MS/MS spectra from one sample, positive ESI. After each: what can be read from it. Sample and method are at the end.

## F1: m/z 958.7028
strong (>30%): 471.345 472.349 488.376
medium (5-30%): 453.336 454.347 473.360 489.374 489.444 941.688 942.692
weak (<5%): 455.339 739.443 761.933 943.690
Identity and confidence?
Ion formula probably C60H96NO8+. Another ion of the same compound would help confirm this. Estimated probability 0.66. Eluted at 1176 s.
Peak assignments: m/z 453.336 C30H45O3+; m/z 471.345 C30H47O4+; m/z 473.360 C30H49O4+; m/z 488.376 C30H50NO4+; m/z 489.444 C36H57+; m/z 941.688 C60H93O8+ (loss of NH3)

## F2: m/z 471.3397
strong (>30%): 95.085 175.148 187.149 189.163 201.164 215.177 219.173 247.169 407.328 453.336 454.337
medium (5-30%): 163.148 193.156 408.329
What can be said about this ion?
Ion C30H47O4+, likely [M+H]+ of C30H46O4; structure open. Class: Prenol lipids. Estimated probability 0.80. Eluted at 1176 s.
Structure candidates, most likely first: CC1(C)CCC2(C(=O)O)CCC3(C)C(=CCC4C5(C)CCC(=O)C(C)(CO)C5CCC43C)C2C1 as [M+H]+: 0.08; C=C(C)C1CCC2(C(=O)O)CCC3(C)C(CCC4C5(C)CCC(=O)C(C)(C)C5C(O)CC43C)C12 as [M+H]+: 0.07; Asiatic Acid, CC1CCC2(C(=O)O)CCC3(C)C(=CCC4C5(C)CC(O)C(O)C(C)(CO)C5CCC43C)C2C1C as [M+H-H2O]+: 0.03; other: 0.82
Peak assignments: m/z 95.085 C7H11+; m/z 163.148 C12H19+; m/z 175.148 C13H19+; m/z 187.149 C14H19+; m/z 189.163 C14H21+; m/z 201.164 C15H21+; m/z 215.177 C16H23+; m/z 219.173 C15H23O+; m/z 247.169 C16H23O2+; m/z 407.328 C29H43O+ (loss of CH2O2 + H2O); m/z 453.336 C30H45O3+ (loss of H2O)

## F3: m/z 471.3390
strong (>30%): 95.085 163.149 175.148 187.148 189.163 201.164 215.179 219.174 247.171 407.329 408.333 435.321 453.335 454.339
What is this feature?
Ion C30H47O4+, likely [M+H]+ of C30H46O4; structure open. Class: Prenol lipids. Estimated probability 0.80. Eluted at 1176 s.
Structure candidates, most likely first: CC1(C)CCC2(C(=O)O)CCC3(C)C(=CCC4C5(C)CCC(=O)C(C)(CO)C5CCC43C)C2C1 as [M+H]+: 0.08; C=C(C)C1CCC2(C(=O)O)CCC3(C)C(CCC4C5(C)CCC(=O)C(C)(C)C5C(O)CC43C)C12 as [M+H]+: 0.07; Asiatic Acid, CC1CCC2(C(=O)O)CCC3(C)C(=CCC4C5(C)CC(O)C(O)C(C)(CO)C5CCC43C)C2C1C as [M+H-H2O]+: 0.03; other: 0.82
Peak assignments: m/z 95.085 C7H11+; m/z 163.149 C12H19+; m/z 175.148 C13H19+; m/z 187.148 C14H19+; m/z 189.163 C14H21+; m/z 201.164 C15H21+; m/z 215.179 C16H23+; m/z 219.174 C15H23O+; m/z 247.171 C16H23O2+; m/z 407.329 C29H43O+ (loss of CH2O2 + H2O); m/z 435.321 C30H43O2+ (loss of 2 H2O); m/z 453.335 C30H45O3+ (loss of H2O)

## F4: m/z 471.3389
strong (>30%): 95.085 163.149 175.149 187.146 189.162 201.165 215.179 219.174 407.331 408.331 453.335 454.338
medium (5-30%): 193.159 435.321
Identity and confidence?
Ion C30H47O4+, likely [M+H]+ of C30H46O4; structure open. Class: Prenol lipids. Estimated probability 0.79. Eluted at 1179 s.
Structure candidates, most likely first: CC1(C)CCC2(C(=O)O)CCC3(C)C(=CCC4C5(C)CCC(=O)C(C)(CO)C5CCC43C)C2C1 as [M+H]+: 0.08; C=C(C)C1CCC2(C(=O)O)CCC3(C)C(CCC4C5(C)CCC(=O)C(C)(C)C5C(O)CC43C)C12 as [M+H]+: 0.07; Asiatic Acid, CC1CCC2(C(=O)O)CCC3(C)C(=CCC4C5(C)CC(O)C(O)C(C)(CO)C5CCC43C)C2C1C as [M+H-H2O]+: 0.03; other: 0.82
Peak assignments: m/z 95.085 C7H11+; m/z 163.149 C12H19+; m/z 175.149 C13H19+; m/z 187.146 C14H19+; m/z 189.162 C14H21+; m/z 193.159 C13H21O+; m/z 201.165 C15H21+; m/z 215.179 C16H23+; m/z 219.174 C15H23O+; m/z 407.331 C29H43O+ (loss of CH2O2 + H2O); m/z 435.321 C30H43O2+ (loss of 2 H2O); m/z 453.335 C30H45O3+ (loss of H2O)

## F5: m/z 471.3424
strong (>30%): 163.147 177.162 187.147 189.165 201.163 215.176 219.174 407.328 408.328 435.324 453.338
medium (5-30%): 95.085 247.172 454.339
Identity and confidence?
Ion C30H47O4+, likely [M+H]+ of C30H46O4; structure open. Class: Prenol lipids. Estimated probability 0.80. Eluted at 1181 s.
Structure candidates, most likely first: CC1(C)CCC2(C(=O)O)CCC3(C)C(=CCC4C5(C)CCC(=O)C(C)(CO)C5CCC43C)C2C1 as [M+H]+: 0.08; C=C(C)C1CCC2(C(=O)O)CCC3(C)C(CCC4C5(C)CCC(=O)C(C)(C)C5C(O)CC43C)C12 as [M+H]+: 0.07; Asiatic Acid, CC1CCC2(C(=O)O)CCC3(C)C(=CCC4C5(C)CC(O)C(O)C(C)(CO)C5CCC43C)C2C1C as [M+H-H2O]+: 0.03; other: 0.82
Peak assignments: m/z 95.085 C7H11+; m/z 163.147 C12H19+; m/z 177.162 C13H21+; m/z 187.147 C14H19+; m/z 189.165 C14H21+; m/z 201.163 C15H21+; m/z 219.174 C15H23O+; m/z 247.172 C16H23O2+; m/z 407.328 C29H43O+ (loss of CH2O2 + H2O); m/z 435.324 C30H43O2+ (loss of 2 H2O); m/z 453.338 C30H45O3+ (loss of H2O)

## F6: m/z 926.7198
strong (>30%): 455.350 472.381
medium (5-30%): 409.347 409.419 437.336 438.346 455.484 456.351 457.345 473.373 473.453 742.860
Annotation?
Ion formula probably C60H96NO6+. Another ion of the same compound would help confirm this. Estimated probability 0.89. Eluted at 1252 s.
Peak assignments: m/z 409.347 C29H45O+; m/z 437.336 C30H45O2+; m/z 455.350 C30H47O3+; m/z 455.484 C30H63O2+; m/z 457.345 C33H45O+; m/z 472.381 C30H50NO3+; m/z 473.373 C34H49O+; m/z 473.453 C29H61O4+

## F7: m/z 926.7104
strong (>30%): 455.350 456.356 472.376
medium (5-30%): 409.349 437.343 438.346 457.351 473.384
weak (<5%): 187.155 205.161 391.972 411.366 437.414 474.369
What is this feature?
Ion formula probably C60H96NO6+. Another ion of the same compound would help confirm this. Estimated probability 0.51. Eluted at 1254 s.
Peak assignments: m/z 409.349 C29H45O+; m/z 437.343 C30H45O2+; m/z 455.350 C30H47O3+; m/z 472.376 C30H50NO3+; m/z 473.384 C27H53O6+

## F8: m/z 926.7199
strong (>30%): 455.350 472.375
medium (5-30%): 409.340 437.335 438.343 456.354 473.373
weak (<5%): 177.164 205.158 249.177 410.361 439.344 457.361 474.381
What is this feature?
Ion formula probably C60H96NO6+. Another ion of the same compound would help confirm this. Estimated probability 0.86. Eluted at 1257 s.
Peak assignments: m/z 205.158 C14H21O+; m/z 410.361 C25H48NO3+; m/z 455.350 C30H47O3+; m/z 472.375 C30H50NO3+; m/z 473.373 C34H49O+

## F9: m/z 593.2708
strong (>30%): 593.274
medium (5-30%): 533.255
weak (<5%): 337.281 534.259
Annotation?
Ion formula probably C32H42NaO9+. Estimated probability 0.71. Eluted at 1296 s.

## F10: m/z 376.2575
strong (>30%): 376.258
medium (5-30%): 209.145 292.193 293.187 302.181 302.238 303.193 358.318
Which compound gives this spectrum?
Ion formula probably C21H34N3O3+. This scan alone may not settle the call. Estimated probability 0.88. Eluted at 1448 s.
Peak assignments: m/z 303.193 C19H27O3+ (loss of C2H7N3); m/z 376.258 precursor

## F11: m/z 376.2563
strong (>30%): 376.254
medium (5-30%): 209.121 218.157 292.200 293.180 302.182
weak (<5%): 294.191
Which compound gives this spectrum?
Ion formula probably C21H34N3O3+. This scan alone may not settle the call. Eluted at 1482 s.

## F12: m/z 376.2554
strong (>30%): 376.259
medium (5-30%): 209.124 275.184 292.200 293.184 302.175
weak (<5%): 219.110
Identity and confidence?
[M+H]+ of C21H33N3O3; best candidate, uncertain: CC(C)(C)C(=O)Nc1cc(NC(=O)C(C)(C)C)cc(NC(=O)C(C)(C)C)c1. Class: Benzene and substituted derivatives. This scan alone may not settle the call. Estimated probability 0.63. Eluted at 1503 s.
Structure candidates for C21H33N3O3 [M+H]+, most likely first: CC(C)(C)C(=O)Nc1cc(NC(=O)C(C)(C)C)cc(NC(=O)C(C)(C)C)c1: 0.63; other: 0.37
Peak assignments: m/z 292.200 C16H26N3O2+ (loss of C5H8O); m/z 293.184 C16H25N2O3+ (loss of C5H9N); m/z 302.175 C18H24NO3+ (loss of C3H10N2); m/z 376.259 precursor

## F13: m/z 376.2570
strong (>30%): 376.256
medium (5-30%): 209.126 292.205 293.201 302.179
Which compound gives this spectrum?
Ion formula probably C21H34N3O3+. This scan alone may not settle the call. Eluted at 1520 s.

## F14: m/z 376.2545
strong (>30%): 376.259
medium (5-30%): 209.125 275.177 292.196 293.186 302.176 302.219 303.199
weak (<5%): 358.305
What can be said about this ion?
Ion formula probably C21H34N3O3+. This scan alone may not settle the call. Estimated probability 0.51. Eluted at 1529 s.
Structure candidates for C21H33N3O3 [M+H]+, most likely first: CC(C)(C)C(=O)Nc1cc(NC(=O)C(C)(C)C)cc(NC(=O)C(C)(C)C)c1: 0.30; other: 0.70
Peak assignments: m/z 275.177 C16H23N2O2+; m/z 293.186 C16H25N2O3+ (loss of C5H9N); m/z 302.176 C18H24NO3+ (loss of C3H10N2); m/z 376.259 precursor

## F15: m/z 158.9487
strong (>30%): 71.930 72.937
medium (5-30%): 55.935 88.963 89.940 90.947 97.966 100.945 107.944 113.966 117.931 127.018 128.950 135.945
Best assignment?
Likely inorganic or metal-containing ion. Estimated probability 0.80. Eluted at 1662 s.

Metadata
Species: Eremophila tietkensii
Acquired on: micrOTOF-Q II
Study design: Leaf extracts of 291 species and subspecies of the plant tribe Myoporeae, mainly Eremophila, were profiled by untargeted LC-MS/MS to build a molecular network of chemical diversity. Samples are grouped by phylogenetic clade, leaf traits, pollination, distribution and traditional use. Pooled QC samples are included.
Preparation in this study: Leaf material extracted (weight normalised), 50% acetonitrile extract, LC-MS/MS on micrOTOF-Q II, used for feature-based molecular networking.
Material: leaf extract
Setting: eremean
Phylogenetic clade: h11
Study: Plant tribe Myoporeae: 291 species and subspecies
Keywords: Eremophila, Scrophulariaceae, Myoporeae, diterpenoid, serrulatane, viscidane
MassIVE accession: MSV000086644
